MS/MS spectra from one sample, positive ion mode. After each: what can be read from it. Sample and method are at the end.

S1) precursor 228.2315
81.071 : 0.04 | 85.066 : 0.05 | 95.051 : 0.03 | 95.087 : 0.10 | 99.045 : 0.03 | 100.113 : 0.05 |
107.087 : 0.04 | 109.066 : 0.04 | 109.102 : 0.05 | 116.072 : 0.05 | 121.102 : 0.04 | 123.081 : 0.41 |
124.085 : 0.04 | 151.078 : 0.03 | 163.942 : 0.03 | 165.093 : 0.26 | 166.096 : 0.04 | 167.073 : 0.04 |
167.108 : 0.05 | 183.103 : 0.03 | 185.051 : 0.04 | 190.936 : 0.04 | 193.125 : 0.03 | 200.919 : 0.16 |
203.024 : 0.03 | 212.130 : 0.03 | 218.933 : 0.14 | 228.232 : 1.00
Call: Tentative composition C14H30NO+. The call may need more than this one scan. RT = 1.3 min

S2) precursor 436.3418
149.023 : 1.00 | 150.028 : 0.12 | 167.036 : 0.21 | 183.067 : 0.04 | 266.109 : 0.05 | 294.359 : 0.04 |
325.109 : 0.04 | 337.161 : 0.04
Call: Ion formula C26H46NO4+; adduct and structure open. A better scan would help confirm this. RT = 1.4 min.
Possible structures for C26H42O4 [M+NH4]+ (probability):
Dinonyl phthalate, CCCCCCCCCOC(=O)c1ccccc1C(=O)OCCCCCCCCC 13%
2-octadecoxycarbonylbenzoic acid, CCCCCCCCCCCCCCCCCCOC(=O)c1ccccc1C(=O)O 6%
2-(16-methylheptadecan-7-yloxycarbonyl)benzoic acid, CCCCCCC(CCCCCCCCC(C)C)OC(=O)c1ccccc1C(=O)O 5%
2-(2-methylheptadecan-4-yloxycarbonyl)benzoic acid, CCCCCCCCCCCCCC(CC(C)C)OC(=O)c1ccccc1C(=O)O 4%
Octyl decyl phthalate, CCCCCCCCCCOC(=O)c1ccccc1C(=O)OCCCCCCCC 3%
other 69%

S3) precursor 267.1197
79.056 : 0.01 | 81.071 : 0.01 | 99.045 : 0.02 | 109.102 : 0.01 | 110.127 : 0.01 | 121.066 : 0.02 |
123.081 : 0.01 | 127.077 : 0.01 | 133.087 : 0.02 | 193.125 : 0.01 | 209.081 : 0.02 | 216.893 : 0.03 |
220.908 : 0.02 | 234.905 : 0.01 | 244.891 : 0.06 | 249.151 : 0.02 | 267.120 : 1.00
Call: Tentative composition C12H20NaO5+. A better scan would help confirm this. RT = 1.1 min

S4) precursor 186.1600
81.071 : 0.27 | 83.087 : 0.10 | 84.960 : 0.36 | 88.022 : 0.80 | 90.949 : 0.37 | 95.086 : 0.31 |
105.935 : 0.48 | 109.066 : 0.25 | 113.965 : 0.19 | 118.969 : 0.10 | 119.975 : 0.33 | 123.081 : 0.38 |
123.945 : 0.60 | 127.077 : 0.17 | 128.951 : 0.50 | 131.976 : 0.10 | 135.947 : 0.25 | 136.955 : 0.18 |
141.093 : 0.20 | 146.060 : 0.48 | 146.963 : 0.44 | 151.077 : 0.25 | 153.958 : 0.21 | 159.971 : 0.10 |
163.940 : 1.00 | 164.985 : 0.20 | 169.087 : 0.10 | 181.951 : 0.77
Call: Fragments with one fitting formula: 95.086 C7H11+. No confident formula. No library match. RT = 1.2 min

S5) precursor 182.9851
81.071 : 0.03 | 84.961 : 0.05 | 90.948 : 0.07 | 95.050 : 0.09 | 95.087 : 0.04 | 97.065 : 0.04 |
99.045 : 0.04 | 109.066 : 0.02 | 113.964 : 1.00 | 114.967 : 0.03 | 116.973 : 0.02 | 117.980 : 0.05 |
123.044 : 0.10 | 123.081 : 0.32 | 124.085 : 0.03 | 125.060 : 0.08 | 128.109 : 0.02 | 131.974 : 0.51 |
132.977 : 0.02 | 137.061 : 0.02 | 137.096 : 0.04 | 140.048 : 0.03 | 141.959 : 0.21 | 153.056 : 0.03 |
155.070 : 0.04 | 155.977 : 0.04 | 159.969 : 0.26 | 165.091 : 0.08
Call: Likely iron adduct ion: FeC5H7N2O2+. A better scan would help confirm this. RT = 1.3 min

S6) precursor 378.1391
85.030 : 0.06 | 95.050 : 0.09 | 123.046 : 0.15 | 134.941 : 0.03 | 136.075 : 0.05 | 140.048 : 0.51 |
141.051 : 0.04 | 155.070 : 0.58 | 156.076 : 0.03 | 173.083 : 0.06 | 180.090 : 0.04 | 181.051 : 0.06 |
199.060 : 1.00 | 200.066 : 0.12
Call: [M+NH4]+ of C15H20O10; probably Glucosyringic acid, COc1cc(C(=O)O)cc(OC)c1OC1OC(CO)C(O)C(O)C1O or a near isomer. A better scan would help confirm this. RT = 1.0 min.
Possible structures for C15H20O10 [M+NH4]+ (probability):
Glucosyringic acid, COc1cc(C(=O)O)cc(OC)c1OC1OC(CO)C(O)C(O)C1O 32%
Benzoic acid + 1O, 2MeO, O-Hex, COc1cc(C(=O)OC2OC(CO)C(O)C(O)C2O)cc(OC)c1O 16%
other 52%

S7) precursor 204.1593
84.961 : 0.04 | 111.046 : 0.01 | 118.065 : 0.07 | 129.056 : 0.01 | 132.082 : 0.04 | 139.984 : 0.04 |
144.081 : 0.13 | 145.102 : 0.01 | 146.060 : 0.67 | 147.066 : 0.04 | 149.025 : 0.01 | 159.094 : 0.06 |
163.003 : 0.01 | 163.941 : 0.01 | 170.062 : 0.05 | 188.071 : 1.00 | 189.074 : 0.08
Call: No confident formula. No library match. RT = 1.1 min

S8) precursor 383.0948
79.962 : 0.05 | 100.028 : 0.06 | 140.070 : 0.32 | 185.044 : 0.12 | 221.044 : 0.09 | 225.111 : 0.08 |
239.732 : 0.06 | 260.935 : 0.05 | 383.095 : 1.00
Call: Ion formula C15H20NaO10+; adduct and structure open. A better scan would help confirm this. RT = 1.1 min

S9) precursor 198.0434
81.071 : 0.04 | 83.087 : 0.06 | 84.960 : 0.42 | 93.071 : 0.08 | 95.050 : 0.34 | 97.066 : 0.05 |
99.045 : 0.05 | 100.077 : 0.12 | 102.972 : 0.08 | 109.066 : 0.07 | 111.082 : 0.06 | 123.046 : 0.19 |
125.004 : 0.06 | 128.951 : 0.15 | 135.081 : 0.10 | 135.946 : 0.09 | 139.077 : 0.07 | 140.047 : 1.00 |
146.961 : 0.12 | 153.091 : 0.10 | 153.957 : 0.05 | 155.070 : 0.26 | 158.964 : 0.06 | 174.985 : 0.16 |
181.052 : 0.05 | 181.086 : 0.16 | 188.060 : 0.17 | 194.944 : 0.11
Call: Fragments with one fitting formula: 135.081 C9H11O+, 95.050 C6H7O+. No confident formula. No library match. RT = 1.1 min

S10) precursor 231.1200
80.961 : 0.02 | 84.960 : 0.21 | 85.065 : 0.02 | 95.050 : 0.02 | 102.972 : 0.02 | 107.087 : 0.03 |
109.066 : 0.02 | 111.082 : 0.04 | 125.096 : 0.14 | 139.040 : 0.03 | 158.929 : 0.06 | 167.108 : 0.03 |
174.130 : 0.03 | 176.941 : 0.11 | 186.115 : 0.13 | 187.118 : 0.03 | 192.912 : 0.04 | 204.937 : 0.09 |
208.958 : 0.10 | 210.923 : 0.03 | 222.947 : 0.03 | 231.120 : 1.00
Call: Tentative composition C9H20NaO5+. Another ion of the same compound would help confirm this. RT = 1.4 min

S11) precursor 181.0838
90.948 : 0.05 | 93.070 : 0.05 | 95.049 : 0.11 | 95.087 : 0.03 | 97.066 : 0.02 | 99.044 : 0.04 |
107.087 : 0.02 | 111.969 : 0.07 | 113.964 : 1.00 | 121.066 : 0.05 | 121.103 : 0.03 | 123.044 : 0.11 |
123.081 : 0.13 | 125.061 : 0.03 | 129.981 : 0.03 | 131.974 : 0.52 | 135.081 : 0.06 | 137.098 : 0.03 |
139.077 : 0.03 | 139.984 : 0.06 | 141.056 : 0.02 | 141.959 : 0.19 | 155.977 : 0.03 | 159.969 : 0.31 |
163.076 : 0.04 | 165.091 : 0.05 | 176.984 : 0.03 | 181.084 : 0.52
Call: Tentative composition C8H14NaO3+. Another ion of the same compound would help confirm this. Some main peaks are unassigned, so the spectrum may be mixed. RT = 1.2 min

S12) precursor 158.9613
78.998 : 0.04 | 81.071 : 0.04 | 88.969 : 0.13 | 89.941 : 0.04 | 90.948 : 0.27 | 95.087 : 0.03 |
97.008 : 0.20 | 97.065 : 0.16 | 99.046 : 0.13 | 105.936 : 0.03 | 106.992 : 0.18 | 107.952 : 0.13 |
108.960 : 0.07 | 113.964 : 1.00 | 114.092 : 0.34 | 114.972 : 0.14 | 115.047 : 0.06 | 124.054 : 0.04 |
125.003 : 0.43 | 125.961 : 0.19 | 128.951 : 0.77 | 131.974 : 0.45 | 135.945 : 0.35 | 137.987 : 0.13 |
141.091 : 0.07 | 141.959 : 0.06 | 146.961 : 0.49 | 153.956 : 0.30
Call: Reads as inorganic or metal-containing ion. RT = 1.0 min

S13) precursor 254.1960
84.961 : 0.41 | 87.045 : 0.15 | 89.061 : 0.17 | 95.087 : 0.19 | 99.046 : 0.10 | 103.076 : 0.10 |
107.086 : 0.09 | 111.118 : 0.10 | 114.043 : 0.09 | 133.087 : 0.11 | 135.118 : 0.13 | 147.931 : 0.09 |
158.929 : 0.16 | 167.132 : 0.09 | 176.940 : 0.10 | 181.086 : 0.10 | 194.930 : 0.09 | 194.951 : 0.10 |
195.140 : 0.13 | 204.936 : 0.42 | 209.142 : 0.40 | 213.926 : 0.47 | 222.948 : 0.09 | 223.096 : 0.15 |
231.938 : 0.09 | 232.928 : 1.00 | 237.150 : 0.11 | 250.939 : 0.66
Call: Tentative composition C11H28NO5+. A better scan would help confirm this. Some main peaks are unassigned, so the spectrum may be mixed. RT = 1.4 min

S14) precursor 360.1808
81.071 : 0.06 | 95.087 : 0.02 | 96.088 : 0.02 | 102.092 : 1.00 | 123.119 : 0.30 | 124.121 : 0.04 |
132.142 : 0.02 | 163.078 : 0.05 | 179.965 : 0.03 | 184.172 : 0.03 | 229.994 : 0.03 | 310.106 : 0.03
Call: Tentative composition C20H26NO5+. Class: Benzene and substituted derivatives. A better scan would help confirm this. RT = 1.3 min

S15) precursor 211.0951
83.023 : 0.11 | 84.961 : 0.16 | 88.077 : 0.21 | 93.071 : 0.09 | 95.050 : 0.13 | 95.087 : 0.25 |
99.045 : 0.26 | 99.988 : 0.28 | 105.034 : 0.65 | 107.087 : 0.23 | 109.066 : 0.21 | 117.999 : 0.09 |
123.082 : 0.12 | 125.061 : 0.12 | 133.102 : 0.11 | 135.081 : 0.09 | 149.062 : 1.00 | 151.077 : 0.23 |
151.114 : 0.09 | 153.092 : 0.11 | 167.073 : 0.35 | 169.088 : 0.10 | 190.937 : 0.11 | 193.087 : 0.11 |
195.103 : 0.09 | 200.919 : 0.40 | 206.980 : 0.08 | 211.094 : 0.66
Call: Tentative composition C9H16NaO4+. The call may need more than this one scan. Some main peaks are unassigned, so the spectrum may be mixed. RT = 1.2 min

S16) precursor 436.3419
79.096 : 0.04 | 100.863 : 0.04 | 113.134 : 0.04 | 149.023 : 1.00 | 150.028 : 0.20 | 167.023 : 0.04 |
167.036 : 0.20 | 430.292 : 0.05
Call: Ion formula C26H46NO4+; adduct and structure open. A better scan would help confirm this. RT = 1.0 min.
Possible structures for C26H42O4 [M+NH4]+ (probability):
Dinonyl phthalate, CCCCCCCCCOC(=O)c1ccccc1C(=O)OCCCCCCCCC 12%
2-octadecoxycarbonylbenzoic acid, CCCCCCCCCCCCCCCCCCOC(=O)c1ccccc1C(=O)O 6%
2-(16-methylheptadecan-7-yloxycarbonyl)benzoic acid, CCCCCCC(CCCCCCCCC(C)C)OC(=O)c1ccccc1C(=O)O 5%
Octyl decyl phthalate, CCCCCCCCCCOC(=O)c1ccccc1C(=O)OCCCCCCCC 4%
2-(2-methylheptadecan-4-yloxycarbonyl)benzoic acid, CCCCCCCCCCCCCC(CC(C)C)OC(=O)c1ccccc1C(=O)O 4%
other 69%

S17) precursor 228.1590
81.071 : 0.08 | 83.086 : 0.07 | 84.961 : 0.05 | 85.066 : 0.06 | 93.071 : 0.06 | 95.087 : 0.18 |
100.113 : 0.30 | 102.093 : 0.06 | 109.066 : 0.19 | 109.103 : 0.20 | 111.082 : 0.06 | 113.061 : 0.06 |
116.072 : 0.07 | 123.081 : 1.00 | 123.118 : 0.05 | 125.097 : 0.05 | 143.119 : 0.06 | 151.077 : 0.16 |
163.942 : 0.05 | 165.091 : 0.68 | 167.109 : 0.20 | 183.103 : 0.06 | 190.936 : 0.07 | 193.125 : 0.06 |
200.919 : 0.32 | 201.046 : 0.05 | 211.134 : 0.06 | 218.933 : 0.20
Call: Ion formula C12H22NO3+; adduct and structure open. A better scan would help confirm this. RT = 1.4 min

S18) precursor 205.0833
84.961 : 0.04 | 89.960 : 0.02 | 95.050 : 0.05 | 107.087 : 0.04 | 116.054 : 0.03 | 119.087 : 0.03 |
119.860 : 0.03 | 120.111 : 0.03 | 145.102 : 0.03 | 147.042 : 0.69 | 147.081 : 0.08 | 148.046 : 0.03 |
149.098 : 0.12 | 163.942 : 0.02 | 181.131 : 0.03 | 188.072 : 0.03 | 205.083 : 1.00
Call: Tentative composition C10H14NaO3+. A better scan would help confirm this. RT = 1.4 min

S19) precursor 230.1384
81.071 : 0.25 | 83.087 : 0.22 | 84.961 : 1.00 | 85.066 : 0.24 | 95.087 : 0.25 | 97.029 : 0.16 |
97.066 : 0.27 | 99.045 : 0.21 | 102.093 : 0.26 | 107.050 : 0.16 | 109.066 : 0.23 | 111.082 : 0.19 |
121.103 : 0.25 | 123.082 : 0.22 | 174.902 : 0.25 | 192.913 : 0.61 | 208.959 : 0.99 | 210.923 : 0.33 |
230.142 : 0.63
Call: Fragments with one fitting formula: 109.066 C7H9O+, 99.045 C5H7O2+. No confident formula. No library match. RT = 1.2 min

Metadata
Listed for the study as a whole: Homo sapiens, environmental samples
Acquired on: Orbitrap (Q-Exactive)
Study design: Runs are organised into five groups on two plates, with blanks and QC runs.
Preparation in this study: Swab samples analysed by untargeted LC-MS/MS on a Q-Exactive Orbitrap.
Material: swab
Repository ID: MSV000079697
